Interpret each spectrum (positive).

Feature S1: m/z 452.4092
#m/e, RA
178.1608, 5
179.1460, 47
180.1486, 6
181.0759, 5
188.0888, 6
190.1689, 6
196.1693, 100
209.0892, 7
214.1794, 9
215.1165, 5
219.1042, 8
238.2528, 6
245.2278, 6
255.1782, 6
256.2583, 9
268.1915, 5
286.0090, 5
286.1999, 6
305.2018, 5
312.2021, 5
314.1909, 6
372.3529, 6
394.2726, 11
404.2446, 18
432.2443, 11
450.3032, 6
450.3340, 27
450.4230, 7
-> Ion formula probably C28H54NO3+. RT = 9.9 min

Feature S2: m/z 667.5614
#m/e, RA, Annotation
225.2206, 8, C15H29O+
235.2045, 10, C16H27O+
265.2543, 20, 
322.2758, 8, 
339.2993, 21, C20H39N2O2+
349.2838, 45, C21H37N2O2+
350.2685, 13, C21H36NO3+
351.3003, 7, C21H39N2O2+
352.2925, 11, 
366.2675, 7, 
367.2967, 41, C21H39N2O3+
368.2828, 24, 
369.2958, 11, 
376.2892, 7, 
383.2909, 20, C21H39N2O4+
384.2951, 8, 
385.3054, 100, C21H41N2O4+
386.3051, 29, 
397.3397, 31, 
403.3178, 74, C21H43N2O5+
404.3188, 14, 
409.3186, 10, C24H43NO4+•
419.3306, 9, 
649.5527, 13, C39H73N2O5+ (loss of H2O)
651.5530, 7, 
665.4244, 12, 
665.5601, 59, 
667.5616, 58, 
-> Likely formula C39H74N2O6 ([M+H]+, ion C39H75N2O6+). (p = 0.82). RT = 10.2 min

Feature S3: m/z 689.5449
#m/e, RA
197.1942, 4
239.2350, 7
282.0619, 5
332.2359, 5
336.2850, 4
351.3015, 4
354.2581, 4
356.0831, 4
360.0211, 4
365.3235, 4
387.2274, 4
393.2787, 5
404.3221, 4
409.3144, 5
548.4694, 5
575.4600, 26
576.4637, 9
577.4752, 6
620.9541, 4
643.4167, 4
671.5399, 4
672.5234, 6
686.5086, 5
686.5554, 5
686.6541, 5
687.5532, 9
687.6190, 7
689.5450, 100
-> Ion formula probably C39H74N2NaO6+. Another ion of the same compound would help confirm this. RT = 10.4 min

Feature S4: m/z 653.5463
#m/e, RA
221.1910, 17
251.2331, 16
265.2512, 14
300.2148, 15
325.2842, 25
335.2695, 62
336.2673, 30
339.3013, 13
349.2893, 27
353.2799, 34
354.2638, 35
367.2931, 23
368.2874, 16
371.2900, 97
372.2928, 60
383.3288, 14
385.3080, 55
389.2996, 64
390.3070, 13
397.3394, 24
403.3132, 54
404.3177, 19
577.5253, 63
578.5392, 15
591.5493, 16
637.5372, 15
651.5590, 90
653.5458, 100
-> Ion formula probably C38H73N2O6+. RT = 9.9 min

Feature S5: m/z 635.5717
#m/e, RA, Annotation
262.1094, 7, 
268.2616, 10, 
269.2555, 8, 
319.2740, 8, C20H35N2O+
321.2494, 9, 
322.3081, 34, 
334.3078, 18, 
337.2881, 20, C25H37+
338.2733, 8, 
339.3489, 7, 
351.2994, 16, C21H39N2O2+
355.2922, 10, 
359.2692, 6, 
365.3143, 6, C22H41N2O2+
367.3153, 8, 
368.3200, 7, 
377.2193, 7, 
385.3411, 68, C22H45N2O3+
386.3419, 18, 
387.3475, 6, 
397.3440, 100, C23H45N2O3+
398.3425, 23, 
401.3007, 11, 
632.4811, 14, 
632.6114, 13, 
632.6492, 8, 
633.4843, 69, 
633.7032, 7, 
-> Ion formula probably C39H75N2O4+. (p = 0.77). RT = 10.5 min

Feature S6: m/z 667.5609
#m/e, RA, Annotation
235.2060, 11, C16H27O+
265.2530, 10, C18H33O+
321.2864, 7, 
331.2753, 4, 
339.2992, 15, C20H39N2O2+
349.2845, 52, C21H37N2O2+
350.2759, 11, 
351.2729, 4, C18H39O6+
351.3014, 5, C21H39N2O2+
352.2840, 4, 
367.2953, 41, C21H39N2O3+
368.2801, 28, C21H38NO4+
369.3024, 7, 
383.2876, 6, 
385.3051, 100, C21H41N2O4+
386.3075, 35, 
387.3073, 7, 
397.3410, 19, C23H45N2O3+
398.3434, 8, 
403.3170, 57, C21H43N2O5+
404.3227, 15, 
419.3268, 6, 
631.5440, 5, 
632.5309, 5, 
649.5519, 9, C39H73N2O5+ (loss of H2O)
650.5441, 6, 
665.5573, 17, 
667.5610, 59, 
-> Likely formula C39H74N2O6 ([M+H]+, ion C39H75N2O6+). (p = 0.85). RT = 10.3 min

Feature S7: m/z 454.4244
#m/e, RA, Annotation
181.1589, 16, C12H21O+
184.1694, 5, C11H22NO+
184.2048, 9, 
191.1783, 10, C14H23+
192.1878, 3, 
195.1820, 5, 
198.1849, 100, C12H24NO+
198.2217, 5, C13H28N+
199.1850, 6, 
209.1939, 9, 
216.1984, 7, 
226.2151, 46, 
227.2162, 4, 
256.2639, 6, C16H34NO+
270.2189, 3, 
-> Ion formula C28H56NO3+; adduct and structure open. This scan alone may not settle the call. (p = 0.92). RT = 10.2 min

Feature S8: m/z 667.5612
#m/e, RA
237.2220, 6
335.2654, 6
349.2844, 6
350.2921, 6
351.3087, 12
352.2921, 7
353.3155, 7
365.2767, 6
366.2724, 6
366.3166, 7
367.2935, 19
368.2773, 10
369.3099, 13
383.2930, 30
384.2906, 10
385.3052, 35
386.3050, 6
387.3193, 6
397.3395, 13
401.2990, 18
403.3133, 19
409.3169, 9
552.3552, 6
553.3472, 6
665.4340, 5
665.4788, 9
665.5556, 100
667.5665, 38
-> Ion formula probably C39H75N2O6+. This scan alone may not settle the call. RT = 10.1 min

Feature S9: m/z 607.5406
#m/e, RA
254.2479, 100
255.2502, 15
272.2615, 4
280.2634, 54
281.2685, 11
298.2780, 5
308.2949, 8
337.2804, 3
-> Candidate ion formulas, none certain: C37H71N2O4+ (score 0.44, explains 50%). RT = 10.5 min

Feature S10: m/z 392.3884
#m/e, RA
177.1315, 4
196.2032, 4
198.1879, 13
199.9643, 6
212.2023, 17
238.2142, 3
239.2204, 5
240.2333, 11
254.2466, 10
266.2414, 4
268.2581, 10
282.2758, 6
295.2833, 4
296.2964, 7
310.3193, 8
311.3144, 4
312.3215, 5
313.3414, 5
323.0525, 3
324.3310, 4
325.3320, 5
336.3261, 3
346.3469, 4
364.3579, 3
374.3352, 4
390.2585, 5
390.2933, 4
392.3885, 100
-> Likely formula C26H49NO ([M+H]+, ion C26H50NO+). RT = 9.9 min

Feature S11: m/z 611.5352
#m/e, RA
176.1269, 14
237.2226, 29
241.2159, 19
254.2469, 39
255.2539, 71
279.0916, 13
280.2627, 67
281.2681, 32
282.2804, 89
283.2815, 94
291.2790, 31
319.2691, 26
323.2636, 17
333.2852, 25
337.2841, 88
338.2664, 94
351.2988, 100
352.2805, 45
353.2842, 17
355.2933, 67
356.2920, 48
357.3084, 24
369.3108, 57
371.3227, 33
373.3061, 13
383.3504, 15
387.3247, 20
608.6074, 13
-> Ion formula probably C36H71N2O5+. RT = 10.5 min

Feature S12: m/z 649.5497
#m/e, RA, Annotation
265.1782, 14, 
286.1424, 46, C17H20NO3+
331.2738, 44, C21H35N2O+
334.3052, 22, 
335.2700, 54, C20H35N2O2+
336.2578, 23, 
339.2614, 18, 
339.2982, 22, 
340.2490, 40, C19H34NO4+
349.2849, 73, C21H37N2O2+
350.2733, 59, 
353.2805, 20, C20H37N2O3+
357.2726, 20, 
367.2955, 100, C21H39N2O3+
368.2941, 31, 
371.2936, 74, 
375.2820, 24, 
378.2279, 31, 
385.3058, 58, C21H41N2O4+
389.2997, 44, C20H41N2O5+
397.3427, 50, C23H45N2O3+
403.3178, 29, C21H43N2O5+
406.2272, 19, 
509.4525, 29, 
510.4546, 19, 
577.5363, 16, 
578.5272, 16, 
635.5320, 17, C38H71N2O5+ (loss of CH2)
-> Ion formula probably C39H73N2O5+. Another ion of the same compound would help confirm this. (p = 0.80). RT = 10.1 min

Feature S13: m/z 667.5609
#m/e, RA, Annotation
235.2052, 9, C16H27O+
265.2511, 18, C18H33O+
282.2132, 8, 
339.2969, 10, 
347.2651, 9, 
349.2853, 19, C21H37N2O2+
352.2932, 16, 
365.2868, 8, 
366.2837, 10, C18H40NO6+
367.2951, 17, C21H39N2O3+
368.2777, 10, C21H38NO4+
369.3070, 17, 
383.2917, 40, C21H39N2O4+
384.2964, 9, 
385.3067, 45, C21H41N2O4+
386.3049, 15, 
387.3196, 7, C21H43N2O4+
397.3414, 14, C23H45N2O3+
401.3000, 14, C21H41N2O5+
403.3148, 20, C21H43N2O5+
404.3246, 9, 
409.3177, 14, C24H43NO4+•
411.3231, 8, C23H43N2O4+
605.5613, 9, C38H73N2O3+ (loss of CH2O3)
650.5449, 8, 
665.4810, 8, 
665.5546, 100, 
667.5604, 54, C39H75N2O6+ (precursor)
-> Ion formula probably C39H75N2O6+. This scan alone may not settle the call. (p = 0.69). RT = 10.1 min

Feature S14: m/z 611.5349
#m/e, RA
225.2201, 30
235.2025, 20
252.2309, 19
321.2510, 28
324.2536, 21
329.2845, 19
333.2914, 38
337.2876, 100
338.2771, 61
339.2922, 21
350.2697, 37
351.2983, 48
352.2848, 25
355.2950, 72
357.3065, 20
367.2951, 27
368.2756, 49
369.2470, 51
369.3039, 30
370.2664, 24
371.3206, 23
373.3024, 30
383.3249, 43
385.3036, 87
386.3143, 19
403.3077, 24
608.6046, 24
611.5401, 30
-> Ion formula probably C36H71N2O5+. RT = 10.3 min

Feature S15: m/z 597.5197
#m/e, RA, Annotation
237.2211, 38, C16H29O+
305.2675, 23, 
306.2894, 12, 
309.2916, 24, 
319.2729, 7, 
323.2710, 45, 
324.2582, 36, 
333.2917, 34, 
337.2836, 9, 
338.2651, 7, 
341.2761, 18, 
343.2971, 40, C22H40NaO+
344.3011, 8, 
350.2962, 7, 
351.3006, 100, 
352.2896, 73, 
353.2884, 18, 
355.2987, 10, 
359.2928, 11, 
369.2510, 8, 
369.3118, 87, C24H42NaO+
370.3135, 39, 
371.3247, 11, 
387.3192, 29, 
423.4630, 6, 
579.5043, 9, 
595.5045, 6, 
597.5138, 23, 
-> Ion formula probably C38H70NaO3+. Another ion of the same compound would help confirm this. (p = 0.50). RT = 10.0 min

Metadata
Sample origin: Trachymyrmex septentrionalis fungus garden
MS platform: maXis
Study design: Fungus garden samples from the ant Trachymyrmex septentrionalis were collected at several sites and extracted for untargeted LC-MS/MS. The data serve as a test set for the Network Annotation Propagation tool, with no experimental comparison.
Sample metadata: extract: dichloromethane/methanol; material: fungus garden; method: C18 reversed phase, ESI, maXis Q-TOF
Dataset: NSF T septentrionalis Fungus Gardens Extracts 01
